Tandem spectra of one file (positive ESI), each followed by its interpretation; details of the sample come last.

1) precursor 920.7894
277.2172 | 139 C18H29O2+; 587.5039 | 141 C38H67O4+; 589.4965 | 129; 591.5341 | 999 C38H71O4+; 599.5032 | 196; 601.5151 | 117; 602.5220 | 196; 603.5029 | 632 C38H67O5+; 605.5396 | 108; 615.4971 | 585; 629.5133 | 99; 638.4839 | 94; 640.5007 | 90; 867.7413 | 197 C56H99O6+; 869.7597 | 492; 885.7584 | 815 C56H101O7+; 902.7800 | 193 C56H104NO7+; 903.7917 | 95
Annotation: Tentative composition C56H106NO8+. Retention time: 9.3 min.

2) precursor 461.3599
95.0868 | 22; 121.0991 | 25; 139.0761 | 54 C8H11O2+; 145.1042 | 14; 151.0786 | 56; 153.0552 | 56 C8H9O3+; 165.0919 | 59 C10H13O2+; 165.0973 | 73; 167.0724 | 15; 191.1059 | 63 C12H15O2+; 195.0426 | 16; 205.1221 | 49 C13H17O2+; 419.3496 | 219; 425.3428 | 35 C29H45O2+; 427.3566 | 35; 443.3545 | 381 C29H47O3+; 443.3786 | 72; 461.3602 | 999 C29H49O4+ precursor
Annotation: Tentative composition C29H49O4+. This spectrum alone may not be enough to confirm it. Retention time: 9.7 min.

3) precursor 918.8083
269.2269 | 60 C20H29+; 287.2375 | 64 C20H31O+; 337.2742 | 141 C21H37O3+; 573.4849 | 148 C37H65O4+; 597.4855 | 999; 599.5004 | 338; 601.5146 | 51; 603.5328 | 449 C39H71O4+; 605.5491 | 471 C39H73O4+; 617.5121 | 848 C39H69O5+; 619.5278 | 843 C39H71O5+; 621.4871 | 407; 621.5385 | 152; 623.5011 | 340; 647.5019 | 54; 883.7288 | 57; 901.7356 | 521; 915.8478 | 50
Annotation: Ion formula C57H108NO7+; adduct and structure open. Likely class: Glycerolipids. Retention time: 9.8 min.

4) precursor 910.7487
263.2384 | 79 C18H31O+; 279.2343 | 44; 575.5013 | 755 C37H67O4+; 577.5180 | 77 C37H69O4+; 579.5334 | 999 C37H71O4+; 591.4980 | 400 C37H67O5+; 593.5106 | 39; 598.4890 | 32; 599.5042 | 399 C39H67O4+; 601.5202 | 172 C39H69O4+; 603.5332 | 465 C39H71O4+; 613.4788 | 65; 617.5150 | 142 C39H69O5+; 619.5278 | 326 C39H71O5+; 875.7736 | 67; 876.8022 | 42; 892.7947 | 41; 893.7159 | 191
Annotation: Tentative composition C57H100NO7+. Retention time: 9.6 min.

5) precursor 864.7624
279.2332 | 38; 549.4876 | 104 C35H65O4+; 551.5038 | 374 C35H67O4+; 563.4655 | 28; 565.4826 | 230 C35H65O5+; 577.5188 | 178 C37H69O4+; 591.4985 | 999 C37H67O5+; 593.5121 | 64 C37H69O5+; 597.4865 | 21; 619.5291 | 122 C39H71O5+; 847.7372 | 174 C53H99O7+; 864.7614 | 559 C53H102NO7+ precursor
Annotation: Tentative composition C53H102NO7+. Retention time: 9.4 min.

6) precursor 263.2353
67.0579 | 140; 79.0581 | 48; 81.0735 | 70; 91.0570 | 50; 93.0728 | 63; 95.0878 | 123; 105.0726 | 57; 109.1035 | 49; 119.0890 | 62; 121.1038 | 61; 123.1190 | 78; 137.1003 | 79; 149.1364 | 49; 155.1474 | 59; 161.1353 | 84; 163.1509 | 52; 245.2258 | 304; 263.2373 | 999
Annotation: Tentative composition C18H31O+. A better scan would help confirm this. Retention time: 9.8 min.

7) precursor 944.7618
195.0382 | 201; 597.4861 | 238 C39H65O4+; 599.5031 | 96 C39H67O4+; 601.5131 | 278; 602.5233 | 118; 603.5331 | 675 C39H71O4+; 617.5139 | 734 C39H69O5+; 619.5237 | 143; 627.5297 | 121; 629.5508 | 347 C41H73O4+; 631.5657 | 493 C41H75O4+; 643.5290 | 223 C41H71O5+; 645.5432 | 999 C41H73O5+; 647.5026 | 146 C43H67O4+; 647.5604 | 439 C41H75O5+; 649.5186 | 189 C43H69O4+; 927.7370 | 167; 927.7933 | 505
Annotation: Tentative composition C61H102NO6+. Retention time: 9.8 min.

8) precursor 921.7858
247.2427 | 36 C18H31+; 265.2518 | 67; 267.2686 | 31 C18H35O+; 339.2890 | 40; 341.3039 | 33 C21H41O3+; 575.4998 | 18 C35H68NaO4+; 577.5153 | 213 C35H70NaO4+; 579.5345 | 30; 603.5301 | 320 C37H72NaO4+; 605.5456 | 385 C37H74NaO4+; 606.5956 | 76; 606.9566 | 24; 607.1746 | 19; 607.5632 | 35; 631.5624 | 191 C39H76NaO4+; 746.5944 | 19; 904.8348 | 25; 921.7842 | 999 C58H106NaO6+ precursor
Annotation: Tentative composition C58H106NaO6+. Retention time: 10.8 min.

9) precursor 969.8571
315.2702 | 102 C22H35O+; 339.2899 | 90 C21H39O3+; 341.3036 | 77 C21H41O3+; 601.5148 | 75 C34H69N2O6+; 603.5334 | 198; 605.5467 | 924 C34H73N2O6+; 627.5334 | 103; 631.5605 | 91 C36H75N2O6+; 653.5482 | 738; 655.5609 | 700 C38H75N2O6+; 657.5783 | 162; 670.5822 | 93 C43H76NO4+; 671.5922 | 80 C39H79N2O6+; 672.5975 | 86 C43H78NO4+; 884.7676 | 155 C56H102NO6+; 937.8231 | 166; 952.8251 | 116; 969.8555 | 999 C61H113N2O6+ precursor
Annotation: Tentative composition C61H113N2O6+. Another ion of the same compound would help confirm this. Retention time: 10.7 min.

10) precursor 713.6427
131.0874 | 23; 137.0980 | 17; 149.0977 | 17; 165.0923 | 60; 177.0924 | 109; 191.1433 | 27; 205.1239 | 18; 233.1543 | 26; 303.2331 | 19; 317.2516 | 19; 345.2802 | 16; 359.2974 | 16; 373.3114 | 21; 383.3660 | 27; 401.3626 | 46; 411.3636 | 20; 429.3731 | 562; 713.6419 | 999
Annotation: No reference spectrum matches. Ranked ion formulas (unconfirmed): C47H85O4+ 0.76. The first would be C47H84O4 as [M+H]+. Under C47H85O4+: fragment formulas: 429.3731 C29H49O2+, 401.3626 C24H49O4+, 383.3660 C28H47+, 233.1543 C15H21O2+, 191.1433 C13H19O+, 177.0924 C11H13O2+, 165.0923 C10H13O2+. Retention time: 9.7 min.

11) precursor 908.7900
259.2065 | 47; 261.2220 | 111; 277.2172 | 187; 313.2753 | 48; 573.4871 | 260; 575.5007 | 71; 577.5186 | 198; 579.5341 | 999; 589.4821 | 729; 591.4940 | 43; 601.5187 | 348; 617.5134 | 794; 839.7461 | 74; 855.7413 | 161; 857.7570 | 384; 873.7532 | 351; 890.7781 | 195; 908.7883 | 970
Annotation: Likely formula C55H102O8 ([M+NH4]+, ion C55H106NO8+). Retention time: 9.4 min.

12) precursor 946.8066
277.2179 | 146 C18H29O2+; 575.5008 | 110 C37H67O4+; 579.5328 | 207 C37H71O4+; 589.4745 | 118 C36H63NO5+•; 599.5031 | 152 C39H67O4+; 601.5152 | 300; 613.4836 | 377; 615.4987 | 468 C39H67O5+; 617.5490 | 999 C40H73O4+; 629.5168 | 351 C40H69O5+; 631.4979 | 139 C39H67O6+; 631.5339 | 141 C40H71O5+; 647.5283 | 132 C40H71O6+; 893.7592 | 254 C58H101O6+; 895.7711 | 628; 911.7711 | 784 C58H103O7+; 928.8022 | 125 C58H106NO7+; 929.7804 | 137 C58H105O8+
Annotation: Likely formula C58H104O8 ([M+NH4]+, ion C58H108NO8+). Retention time: 9.4 min.

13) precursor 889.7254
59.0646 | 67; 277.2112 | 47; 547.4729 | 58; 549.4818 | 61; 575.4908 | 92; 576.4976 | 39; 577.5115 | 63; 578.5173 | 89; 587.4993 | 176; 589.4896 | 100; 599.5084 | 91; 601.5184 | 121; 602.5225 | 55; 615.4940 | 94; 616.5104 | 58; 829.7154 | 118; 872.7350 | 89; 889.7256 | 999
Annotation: Ion formula C56H98NaO6+; adduct and structure open. Another ion of the same compound would help confirm this. Retention time: 10.1 min.

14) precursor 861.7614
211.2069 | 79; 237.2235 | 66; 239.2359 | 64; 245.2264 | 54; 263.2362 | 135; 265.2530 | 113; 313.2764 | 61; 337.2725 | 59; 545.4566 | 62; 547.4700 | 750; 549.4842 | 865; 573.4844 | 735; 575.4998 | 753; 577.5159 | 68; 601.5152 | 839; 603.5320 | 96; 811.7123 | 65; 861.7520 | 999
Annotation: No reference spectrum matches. Formula: undetermined. Retention time: 10.1 min.

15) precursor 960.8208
277.2165 | 47 C18H29O2+; 597.4860 | 56; 599.4991 | 46; 613.4805 | 131; 615.4966 | 150 C39H67O5+; 627.5353 | 42 C41H71O4+; 629.5550 | 48 C41H73O4+; 631.5645 | 375 C41H75O4+; 641.5093 | 41; 643.5273 | 147 C41H71O5+; 645.5477 | 96 C41H73O5+; 661.5438 | 44 C41H73O6+; 825.6917 | 47; 907.7723 | 131 C59H103O6+; 909.7877 | 375; 925.7802 | 379; 942.8091 | 93 C59H108NO7+; 960.8204 | 999 C59H110NO8+ precursor
Annotation: Tentative composition C59H110NO8+. Likely class: Glycerolipids. Retention time: 9.5 min.

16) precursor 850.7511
537.4877 | 287 C34H65O4+; 549.4886 | 148 C35H65O4+; 550.4913 | 132; 551.4673 | 101 C34H63O5+; 551.5028 | 70 C35H67O4+; 552.5068 | 44; 563.4818 | 99; 575.5022 | 118 C37H67O4+; 576.5045 | 210; 577.4816 | 434 C36H65O5+; 577.5173 | 195 C37H69O4+; 578.5222 | 246; 579.4960 | 41 C36H67O5+; 591.4980 | 286 C37H67O5+; 605.5125 | 84 C38H69O5+; 832.7484 | 91; 833.7224 | 138 C52H97O7+; 850.7459 | 999 C52H100NO7+ precursor
Annotation: Tentative composition C52H100NO7+. Retention time: 9.3 min.

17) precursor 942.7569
339.2895 | 164 C21H39O3+; 597.4849 | 250 C39H65O4+; 599.5004 | 240 C39H67O4+; 601.5182 | 999 C39H69O4+; 603.5335 | 897 C39H71O4+; 605.5460 | 95; 615.4920 | 134; 617.5115 | 147 C39H69O5+; 619.5318 | 108 C39H71O5+; 621.4858 | 245 C41H65O4+; 623.5027 | 94 C41H67O4+; 625.5195 | 189 C41H69O4+; 627.5311 | 282; 629.5479 | 216 C41H73O4+; 643.5274 | 289 C41H71O5+; 645.5435 | 183 C41H73O5+; 907.7682 | 133; 925.7820 | 430
Annotation: Likely formula C61H96O6 ([M+NH4]+, ion C61H100NO6+). A better scan would help confirm this. Retention time: 9.8 min.

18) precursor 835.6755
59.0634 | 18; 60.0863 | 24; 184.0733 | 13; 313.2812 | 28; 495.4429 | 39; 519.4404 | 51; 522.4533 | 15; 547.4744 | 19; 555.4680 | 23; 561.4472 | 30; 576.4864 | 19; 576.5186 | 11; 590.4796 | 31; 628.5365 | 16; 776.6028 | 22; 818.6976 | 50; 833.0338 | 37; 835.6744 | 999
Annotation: Ion formula C52H92NaO6+; adduct and structure open. Another ion of the same compound would help confirm this. Retention time: 9.8 min.

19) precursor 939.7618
599.5005 | 9; 605.5482 | 18; 617.5105 | 11; 627.5317 | 12; 655.4932 | 9; 657.5081 | 9; 686.5474 | 21; 769.6304 | 26; 770.6404 | 26; 799.6439 | 33; 821.6618 | 14 C51H90NaO6+; 823.6750 | 11; 839.6727 | 11; 850.6666 | 17; 851.6736 | 290 C52H92NaO7+; 921.7513 | 222 C57H102NaO7+; 922.7579 | 59 C57H103NaO7+•; 939.7623 | 999 C57H104NaO8+ precursor
Annotation: Tentative composition C57H104NaO8+. Retention time: 9.5 min.

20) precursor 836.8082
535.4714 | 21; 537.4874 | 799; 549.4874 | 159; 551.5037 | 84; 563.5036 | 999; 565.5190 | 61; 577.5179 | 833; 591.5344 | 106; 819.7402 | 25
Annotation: Tentative composition C53H106NO5+. Retention time: 10.4 min.

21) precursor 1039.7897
116.9691 | 55; 195.0359 | 478; 203.1808 | 30 C15H23+; 577.5245 | 56; 605.5421 | 17; 627.5374 | 17; 629.5469 | 413; 651.5426 | 71; 675.5345 | 36 C38H76O7P+; 881.7396 | 83; 881.7568 | 179; 1039.7769 | 999
Annotation: Tentative composition C60H112O11P+. Retention time: 10.5 min.
Possible structures for C60H111O11P [M+H]+ (probability): CCCCCC=CCC=CCC=CCCCCCCCCC(=O)OCC(COP(=O)(O)OCC(CO)OC(=O)CCCCCCCCCCCCCCC)OC(=O)CCCCCCCCCCCCCCC (0.13); CCCCCC=CCC=CCC=CCCCCCCCCC(=O)OC(COC(=O)CCCCCCCCCCCCCCC)COP(=O)(O)OCC(CO)OC(=O)CCCCCCCCCCCCCCC (0.05); CCCCCC=CCC=CCCCCCCCC(=O)OC(COC(=O)CCCCCCCCCC=CCCCCCCCC)COP(=O)(O)OCC(CO)OC(=O)CCCCCCCCCCCCCCC (0.05); CCCC=CCC=CCCCCCCCC(=O)OCC(COP(=O)(O)OCC(CO)OC(=O)CCCCCCCCCCCCCCC)OC(=O)CCCCCCCCCCCC=CCCCCCCCC (0.04); CCCCCC=CCC=CCCCCCCCCCC(=O)OC(COC(=O)CCCCCCCC=CCCCCCCCC)COP(=O)(O)OCC(CO)OC(=O)CCCCCCCCCCCCCCC (0.04); other (0.69)

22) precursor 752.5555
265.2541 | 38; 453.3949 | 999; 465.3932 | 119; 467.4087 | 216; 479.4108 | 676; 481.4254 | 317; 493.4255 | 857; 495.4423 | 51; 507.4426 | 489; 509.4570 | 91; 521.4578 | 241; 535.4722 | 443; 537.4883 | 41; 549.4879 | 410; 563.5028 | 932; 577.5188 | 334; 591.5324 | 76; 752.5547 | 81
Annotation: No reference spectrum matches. Ranked ion formulas (unconfirmed): C43H79NO7P+ 0.39. Retention time: 9.6 min.

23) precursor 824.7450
183.1749 | 85 C12H23O+; 245.2258 | 55; 257.2112 | 67 C15H29O3+; 263.2362 | 131; 319.2608 | 49 C19H36NaO2+; 337.2724 | 91; 517.4214 | 146 C31H58NaO4+; 519.4366 | 556 C31H60NaO4+; 520.4052 | 96; 521.4576 | 74; 525.4653 | 46 C34H62NaO2+; 545.4556 | 185; 551.5051 | 100; 573.4840 | 183 C35H66NaO4+; 599.4998 | 555 C37H68NaO4+; 601.5125 | 174; 799.6773 | 112; 824.7398 | 999 C52H99NNaO4+ precursor
Annotation: Tentative composition C52H99NNaO4+. Another ion of the same compound would help confirm this. Retention time: 9.6 min.

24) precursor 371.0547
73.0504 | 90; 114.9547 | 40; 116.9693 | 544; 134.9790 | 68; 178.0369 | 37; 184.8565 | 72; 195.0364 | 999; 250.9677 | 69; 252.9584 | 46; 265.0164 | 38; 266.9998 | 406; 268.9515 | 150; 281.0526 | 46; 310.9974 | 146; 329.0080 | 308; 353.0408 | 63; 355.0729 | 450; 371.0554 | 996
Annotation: Likely siloxane background ion. Retention time: 10.9 min.

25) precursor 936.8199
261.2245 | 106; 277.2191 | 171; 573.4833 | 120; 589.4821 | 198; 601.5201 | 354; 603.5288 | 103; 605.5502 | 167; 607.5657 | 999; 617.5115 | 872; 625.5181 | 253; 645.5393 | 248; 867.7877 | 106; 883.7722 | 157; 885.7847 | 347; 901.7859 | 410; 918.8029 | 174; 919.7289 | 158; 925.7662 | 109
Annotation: Tentative composition C57H110NO8+. Retention time: 9.8 min.

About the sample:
Source: Rattus norvegicus
This injection: material: mammary gland fat pad; method: QTOF positive mode
Project: Metabolomics Workbench ST000661 - GNPS - CHOICE clinical weight loss study
Repository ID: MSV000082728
